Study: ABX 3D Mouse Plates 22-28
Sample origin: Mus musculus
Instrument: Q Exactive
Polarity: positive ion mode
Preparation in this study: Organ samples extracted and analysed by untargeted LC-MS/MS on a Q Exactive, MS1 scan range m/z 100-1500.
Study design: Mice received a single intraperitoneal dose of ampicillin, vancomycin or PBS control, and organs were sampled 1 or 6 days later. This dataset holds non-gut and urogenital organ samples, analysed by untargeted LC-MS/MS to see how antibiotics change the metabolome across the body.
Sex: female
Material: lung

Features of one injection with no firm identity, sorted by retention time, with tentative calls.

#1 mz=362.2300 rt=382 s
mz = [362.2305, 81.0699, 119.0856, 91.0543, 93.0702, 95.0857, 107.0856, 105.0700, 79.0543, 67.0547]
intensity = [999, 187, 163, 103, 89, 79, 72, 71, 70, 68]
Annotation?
By mass alone: 119.0856 C9H11+, 107.0856 C8H11+, 105.0700 C8H9+, 95.0857 C7H11+, 93.0702 C7H9+, 91.0543 C7H7+, 81.0699 C6H9+, 79.0543 C6H7+, 67.0547 C5H7+. Often a marker: 91.0543 (benzyl or tropylium); isomers are possible. Formula candidates: C19H33NNaO4+ (score 0.19, explains 94%). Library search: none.

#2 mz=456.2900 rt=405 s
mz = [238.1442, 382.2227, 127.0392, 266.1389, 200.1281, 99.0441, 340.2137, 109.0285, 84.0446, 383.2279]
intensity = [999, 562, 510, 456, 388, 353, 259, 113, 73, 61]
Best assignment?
By mass alone: 127.0392 C6H7O3+, 109.0285 C6H5O2+, 99.0441 C5H7O2+, 84.0446 C4H6NO+. Formula: undetermined. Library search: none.

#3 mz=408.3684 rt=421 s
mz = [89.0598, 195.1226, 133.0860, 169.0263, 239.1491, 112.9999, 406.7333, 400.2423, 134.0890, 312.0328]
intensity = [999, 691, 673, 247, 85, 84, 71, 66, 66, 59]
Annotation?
Tentatively 2-[2-[2-(2-tetradecoxyethoxy)ethoxy]ethoxy]ethanol, CCCCCCCCCCCCCCOCCOCCOCCOCCO or a related isomer (C22H46O5, [M+NH4]+). Class: Organooxygen compounds. Estimated probability 0.61.
Chance of each structure for C22H46O5 [M+NH4]+: 61% 2-[2-[2-(2-tetradecoxyethoxy)ethoxy]ethoxy]ethanol, CCCCCCCCCCCCCCOCCOCCOCCOCCO; 39% something else
Peak assignments: 195.1226 C8H19O5+
